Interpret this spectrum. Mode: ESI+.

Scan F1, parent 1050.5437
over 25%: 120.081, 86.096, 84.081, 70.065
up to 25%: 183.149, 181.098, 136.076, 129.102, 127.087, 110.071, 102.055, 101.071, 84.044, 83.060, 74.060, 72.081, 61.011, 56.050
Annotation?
Tentative composition C47H76N11O16+. This ion alone may not settle the call. tR 276 s.
Fragment ions: 183.149 = C10H19N2O+ | 181.098 = C9H13N2O2+ | 136.076 = C8H10NO+ | 127.087 = C6H11N2O+ | 110.071 = C5H8N3+ | 102.055 = C4H8NO2+ | 101.071 = C4H9N2O+ | 86.096 = C5H12N+ | 84.081 = C5H10N+ | 84.044 = C4H6NO+ | 83.060 = C4H7N2+ | 74.060 = C3H8NO+ | 72.081 = C4H10N+ | 70.065 = C4H8N+ | 56.050 = C3H6N+

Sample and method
Sample origin: Mus musculus
Acquired on: Q Exactive
Sample: extract: 70% methanol
Title: BAAT knockout mouse metabolome
MassIVE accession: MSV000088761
